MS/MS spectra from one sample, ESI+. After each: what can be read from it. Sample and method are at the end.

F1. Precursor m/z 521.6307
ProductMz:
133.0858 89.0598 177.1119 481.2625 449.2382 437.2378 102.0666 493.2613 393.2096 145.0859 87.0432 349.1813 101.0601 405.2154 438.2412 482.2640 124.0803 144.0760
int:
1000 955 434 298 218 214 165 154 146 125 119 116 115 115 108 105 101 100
Small ions: 145.0859 C7H13O3+, 144.0760 C5H10N3O2+, 133.0858 C6H13O3+, 101.0601 C5H9O2+, 89.0598 C4H9O2+. Commonly read as 133.0858 (polyethylene glycol unit), 89.0598 (polyethylene glycol unit), though other structures fit. No confident formula. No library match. Observed at 4.3 min.

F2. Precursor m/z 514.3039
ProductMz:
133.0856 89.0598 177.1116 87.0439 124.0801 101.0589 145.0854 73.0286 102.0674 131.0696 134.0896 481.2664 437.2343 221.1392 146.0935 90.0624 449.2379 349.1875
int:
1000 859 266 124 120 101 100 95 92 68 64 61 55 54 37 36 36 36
Small ions: 145.0854 C7H13O3+, 133.0856 C6H13O3+, 89.0598 C4H9O2+, 87.0439 C4H7O2+, 73.0286 C3H5O2+. Commonly read as 133.0856 (polyethylene glycol unit), 89.0598 (polyethylene glycol unit), though other structures fit. No confident formula. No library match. Observed at 4.3 min.

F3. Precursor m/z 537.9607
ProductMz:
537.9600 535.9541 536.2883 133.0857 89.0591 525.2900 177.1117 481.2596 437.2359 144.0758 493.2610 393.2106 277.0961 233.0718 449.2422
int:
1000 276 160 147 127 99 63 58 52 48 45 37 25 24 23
Small ions: 133.0857 C6H13O3+, 89.0591 C4H9O2+. Commonly read as 133.0857 (polyethylene glycol unit), 89.0591 (polyethylene glycol unit), though other structures fit. No confident formula. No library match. Observed at 4.3 min.

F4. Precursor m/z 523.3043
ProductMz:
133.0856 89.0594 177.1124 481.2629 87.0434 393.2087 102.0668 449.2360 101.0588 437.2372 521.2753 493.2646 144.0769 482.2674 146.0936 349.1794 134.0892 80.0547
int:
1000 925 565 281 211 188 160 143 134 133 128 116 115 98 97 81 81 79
Small ions: 144.0769 C5H10N3O2+, 133.0856 C6H13O3+, 89.0594 C4H9O2+, 87.0434 C4H7O2+. Commonly read as 133.0856 (polyethylene glycol unit), 89.0594 (polyethylene glycol unit), though other structures fit. No confident formula. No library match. Observed at 4.3 min.

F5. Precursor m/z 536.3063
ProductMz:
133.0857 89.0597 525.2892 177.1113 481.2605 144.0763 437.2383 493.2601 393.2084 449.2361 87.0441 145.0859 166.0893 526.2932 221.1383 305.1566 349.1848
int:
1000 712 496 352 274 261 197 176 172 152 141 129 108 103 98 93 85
Small ions: 145.0859 C7H13O3+, 144.0763 C5H10N3O2+, 133.0857 C6H13O3+, 89.0597 C4H9O2+, 87.0441 C4H7O2+. Commonly read as 133.0857 (polyethylene glycol unit), 89.0597 (polyethylene glycol unit), though other structures fit. No confident formula. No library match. Observed at 4.3 min.

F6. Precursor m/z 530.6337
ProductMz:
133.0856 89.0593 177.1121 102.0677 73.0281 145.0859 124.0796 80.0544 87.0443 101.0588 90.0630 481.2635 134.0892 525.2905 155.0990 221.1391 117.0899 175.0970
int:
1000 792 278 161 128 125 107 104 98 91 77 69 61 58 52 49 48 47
Small ions: 145.0859 C7H13O3+, 133.0856 C6H13O3+, 89.0593 C4H9O2+, 87.0443 C4H7O2+, 73.0281 C3H5O2+. Commonly read as 133.0856 (polyethylene glycol unit), 89.0593 (polyethylene glycol unit), though other structures fit. No confident formula. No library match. Observed at 4.3 min.

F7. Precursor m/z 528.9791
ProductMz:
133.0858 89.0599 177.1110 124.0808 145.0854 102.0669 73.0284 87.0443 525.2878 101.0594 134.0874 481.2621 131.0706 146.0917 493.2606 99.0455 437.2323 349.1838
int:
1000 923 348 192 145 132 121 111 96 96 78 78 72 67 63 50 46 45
Small ions: 145.0854 C7H13O3+, 133.0858 C6H13O3+, 131.0706 C6H11O3+, 101.0594 C5H9O2+, 89.0599 C4H9O2+, 87.0443 C4H7O2+, 73.0284 C3H5O2+. Commonly read as 133.0858 (polyethylene glycol unit), 89.0599 (polyethylene glycol unit), though other structures fit. No confident formula. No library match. Observed at 4.4 min.

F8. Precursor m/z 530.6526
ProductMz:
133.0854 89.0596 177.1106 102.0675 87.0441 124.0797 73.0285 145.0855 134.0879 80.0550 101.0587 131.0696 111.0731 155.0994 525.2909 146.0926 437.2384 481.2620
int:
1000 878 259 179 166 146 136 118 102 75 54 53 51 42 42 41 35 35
Small ions: 145.0855 C7H13O3+, 133.0854 C6H13O3+, 89.0596 C4H9O2+, 87.0441 C4H7O2+, 73.0285 C3H5O2+. Commonly read as 133.0854 (polyethylene glycol unit), 89.0596 (polyethylene glycol unit), though other structures fit. No confident formula. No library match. Observed at 4.4 min.

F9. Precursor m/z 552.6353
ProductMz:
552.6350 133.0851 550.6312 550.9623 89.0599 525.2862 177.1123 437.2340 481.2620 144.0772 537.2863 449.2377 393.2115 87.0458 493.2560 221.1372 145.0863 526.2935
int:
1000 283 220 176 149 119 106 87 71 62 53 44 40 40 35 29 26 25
Small ions: 145.0863 C7H13O3+, 89.0599 C4H9O2+. Commonly read as 89.0599 (polyethylene glycol unit), though other structures fit. No confident formula. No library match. Observed at 4.4 min.

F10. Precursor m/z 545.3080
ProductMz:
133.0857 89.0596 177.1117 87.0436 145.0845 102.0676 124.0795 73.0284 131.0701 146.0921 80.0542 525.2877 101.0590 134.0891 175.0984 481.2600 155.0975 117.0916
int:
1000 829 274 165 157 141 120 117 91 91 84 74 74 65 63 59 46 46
Small ions: 146.0921 C5H12N3O2+, 133.0857 C6H13O3+, 131.0701 C6H11O3+, 89.0596 C4H9O2+, 87.0436 C4H7O2+, 73.0284 C3H5O2+. Commonly read as 133.0857 (polyethylene glycol unit), 89.0596 (polyethylene glycol unit), though other structures fit. No confident formula. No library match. Observed at 4.4 min.

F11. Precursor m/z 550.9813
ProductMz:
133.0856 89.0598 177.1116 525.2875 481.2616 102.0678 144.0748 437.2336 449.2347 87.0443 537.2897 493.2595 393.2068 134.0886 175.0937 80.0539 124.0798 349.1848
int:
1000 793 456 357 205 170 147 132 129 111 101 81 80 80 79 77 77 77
Small ions: 133.0856 C6H13O3+, 89.0598 C4H9O2+, 87.0443 C4H7O2+. Commonly read as 133.0856 (polyethylene glycol unit), 89.0598 (polyethylene glycol unit), though other structures fit. No confident formula. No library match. Observed at 4.4 min.

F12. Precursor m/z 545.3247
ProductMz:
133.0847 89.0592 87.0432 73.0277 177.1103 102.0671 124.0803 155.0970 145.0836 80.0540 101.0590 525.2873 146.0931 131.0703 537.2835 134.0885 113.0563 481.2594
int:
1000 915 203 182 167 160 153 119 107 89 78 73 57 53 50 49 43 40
Small ions: 131.0703 C6H11O3+, 89.0592 C4H9O2+. Commonly read as 89.0592 (polyethylene glycol unit), though other structures fit. No confident formula. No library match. Observed at 4.4 min.

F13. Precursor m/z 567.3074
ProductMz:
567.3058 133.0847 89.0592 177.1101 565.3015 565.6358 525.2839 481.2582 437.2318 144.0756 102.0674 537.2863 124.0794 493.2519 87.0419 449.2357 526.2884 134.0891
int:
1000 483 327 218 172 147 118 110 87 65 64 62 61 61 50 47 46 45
Small ions: 89.0592 C4H9O2+. Commonly read as 89.0592 (polyethylene glycol unit), though other structures fit. No confident formula. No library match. Observed at 4.4 min.

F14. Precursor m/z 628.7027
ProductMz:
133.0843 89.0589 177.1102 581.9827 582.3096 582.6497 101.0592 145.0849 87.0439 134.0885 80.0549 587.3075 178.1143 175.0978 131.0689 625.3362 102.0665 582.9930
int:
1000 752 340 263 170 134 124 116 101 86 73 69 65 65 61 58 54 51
Small ions: 101.0592 C5H9O2+, 87.0439 C4H7O2+. No confident formula. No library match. Observed at 4.4 min.

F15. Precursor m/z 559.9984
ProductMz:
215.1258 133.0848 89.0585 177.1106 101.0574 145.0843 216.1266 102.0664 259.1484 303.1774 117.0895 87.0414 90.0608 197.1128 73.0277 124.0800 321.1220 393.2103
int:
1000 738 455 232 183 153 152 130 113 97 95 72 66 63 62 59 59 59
Small ions: 102.0664 C3H8N3O+, 73.0277 C3H5O2+. No confident formula. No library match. Observed at 4.4 min.

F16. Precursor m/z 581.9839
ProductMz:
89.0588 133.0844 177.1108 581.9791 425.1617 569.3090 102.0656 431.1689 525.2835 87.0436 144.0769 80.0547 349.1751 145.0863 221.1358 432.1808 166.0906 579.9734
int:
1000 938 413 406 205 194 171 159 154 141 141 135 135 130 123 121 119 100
Small ions: 145.0863 C7H13O3+, 144.0769 C5H10N3O2+, 102.0656 C3H8N3O+, 87.0436 C4H7O2+. No confident formula. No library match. Observed at 4.4 min.

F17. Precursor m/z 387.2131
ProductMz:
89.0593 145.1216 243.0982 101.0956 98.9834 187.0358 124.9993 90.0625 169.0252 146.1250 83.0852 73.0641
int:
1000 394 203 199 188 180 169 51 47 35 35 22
[M+H]+ of C16H35O8P, probably bis[2-(2-butoxyethoxy)ethyl] hydrogen phosphate, CCCCOCCOCCOP(=O)(O)OCCOCCOCCCC. Class: Organic phosphoric acids and derivatives. Observed at 4.4 min.
Possible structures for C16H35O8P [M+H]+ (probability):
  bis[2-(2-butoxyethoxy)ethyl] hydrogen phosphate, CCCCOCCOCCOP(=O)(O)OCCOCCOCCCC, p=70%
  not listed, p=30%
Fragment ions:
  243.0982 = C8H20O6P+ (piece *OP(=O)(O)OCCOCCOCCCC)
  187.0358 = C4H12O6P+
  169.0252 = C4H10O5P+
  145.1216 = C8H17O2+ (piece *CCOCCOCCCC)
  124.9993 = C2H6O4P+
  101.0956 = C6H13O+ (piece *CCOCCCC)
  98.9834 = H4O4P+
  89.0593 = C4H9O2+

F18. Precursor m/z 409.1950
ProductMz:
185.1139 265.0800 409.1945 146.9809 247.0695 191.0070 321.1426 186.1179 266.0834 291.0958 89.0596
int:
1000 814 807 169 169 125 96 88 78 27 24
Tentatively bis[2-(2-butoxyethoxy)ethyl] hydrogen phosphate, CCCCOCCOCCOP(=O)(O)OCCOCCOCCCC (C16H35O8P, [M+Na]+). Class: Organic phosphoric acids and derivatives. Observed at 4.4 min.
Possible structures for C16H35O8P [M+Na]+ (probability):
  bis[2-(2-butoxyethoxy)ethyl] hydrogen phosphate, CCCCOCCOCCOP(=O)(O)OCCOCCOCCCC, p=69%
  not listed, p=31%
Fragment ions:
  409.1945 = C16H35NaO8P+ precursor
  321.1426 = C12H27NaO6P+
  265.0800 = C8H19NaO6P+
  247.0695 = C8H17NaO5P+
  191.0070 = C4H9NaO5P+
  185.1139 = C8H18NaO3+
  146.9809 = C2H5NaO4P+

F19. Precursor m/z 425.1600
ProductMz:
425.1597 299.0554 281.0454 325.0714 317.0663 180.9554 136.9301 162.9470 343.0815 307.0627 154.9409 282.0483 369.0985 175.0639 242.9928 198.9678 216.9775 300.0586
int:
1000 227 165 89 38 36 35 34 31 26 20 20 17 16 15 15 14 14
Reads as metal adduct ion. Observed at 4.5 min.

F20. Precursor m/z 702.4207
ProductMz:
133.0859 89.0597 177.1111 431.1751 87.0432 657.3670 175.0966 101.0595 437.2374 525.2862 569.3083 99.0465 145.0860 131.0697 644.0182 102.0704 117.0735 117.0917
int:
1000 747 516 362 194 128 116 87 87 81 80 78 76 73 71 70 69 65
Small ions: 145.0860 C7H13O3+, 133.0859 C6H13O3+, 131.0697 C6H11O3+, 101.0595 C5H9O2+, 89.0597 C4H9O2+. Commonly read as 133.0859 (polyethylene glycol unit), 89.0597 (polyethylene glycol unit), though other structures fit. No confident formula. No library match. Observed at 4.5 min.

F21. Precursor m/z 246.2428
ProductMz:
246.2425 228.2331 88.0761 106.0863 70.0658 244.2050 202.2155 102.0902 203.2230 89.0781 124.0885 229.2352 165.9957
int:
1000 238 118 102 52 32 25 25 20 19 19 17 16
Composition C14H32NO2+; not identified further. Class: Fatty Acyls. A better scan would help confirm this. Observed at 4.6 min.
Fragment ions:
  246.2425 = C14H32NO2+ precursor
  202.2155 = C12H28NO+

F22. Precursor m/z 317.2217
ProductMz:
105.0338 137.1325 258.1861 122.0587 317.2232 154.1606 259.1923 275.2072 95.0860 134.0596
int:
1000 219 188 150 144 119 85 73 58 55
Tentative composition C19H29N2O2+. Observed at 4.6 min.
Fragment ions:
  317.2232 = C19H29N2O2+ precursor
  137.1325 = C10H17+
  134.0596 = C8H8NO+
  105.0338 = C7H5O+
  95.0860 = C7H11+

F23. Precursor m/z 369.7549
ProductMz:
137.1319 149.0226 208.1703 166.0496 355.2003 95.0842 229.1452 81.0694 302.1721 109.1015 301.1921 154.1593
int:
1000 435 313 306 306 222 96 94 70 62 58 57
Small ions: 154.1593 C10H20N+, 137.1319 C10H17+, 109.1015 C8H13+, 81.0694 C6H9+. No confident formula. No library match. Observed at 4.7 min.

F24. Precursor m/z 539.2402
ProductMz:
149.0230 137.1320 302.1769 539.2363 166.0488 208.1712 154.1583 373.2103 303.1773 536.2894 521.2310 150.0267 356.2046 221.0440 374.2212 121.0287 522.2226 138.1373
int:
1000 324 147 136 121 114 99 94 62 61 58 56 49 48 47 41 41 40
C29H35N2O8+; most likely C29H34N2O8 as [M+H]+. No structure assigned. Observed at 4.8 min.
Fragment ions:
  539.2363 = C29H35N2O8+ precursor
  373.2103 = C21H29N2O4+
  302.1769 = C21H22N2+•
  221.0440 = C11H9O5+
  166.0488 = C8H8NO3+
  154.1583 = C10H20N+
  149.0230 = C8H5O3+
  137.1320 = C10H17+
  121.0287 = C7H5O2+

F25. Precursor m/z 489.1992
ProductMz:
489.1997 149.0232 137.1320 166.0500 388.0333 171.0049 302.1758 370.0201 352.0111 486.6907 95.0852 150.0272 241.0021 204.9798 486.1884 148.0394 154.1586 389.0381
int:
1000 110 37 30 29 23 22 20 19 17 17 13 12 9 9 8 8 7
C26H30N2NaO6+; most likely C26H30N2O6 as [M+Na]+. No structure assigned. Another ion of the same compound would help confirm this. Observed at 4.8 min.
Fragment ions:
  489.1997 = C26H30N2NaO6+ precursor
  302.1758 = C18H24NO3+
  166.0500 = C8H8NO3+
  154.1586 = C10H20N+
  149.0232 = C8H5O3+
  148.0394 = C8H6NO2+
  137.1320 = C10H17+
  95.0852 = C7H11+

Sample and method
Source given for the study: Marine Sediment
Mass spectrometer: impact
Run details: method: C18 RP-UHPLC, positive mode, Bruker maXis Impact; extract: 50% methanol; material: marine reef sediment
Study: SEED Sediment Samples Dec 2018
Tags: Marine Sediment, Reef, Soil
MassIVE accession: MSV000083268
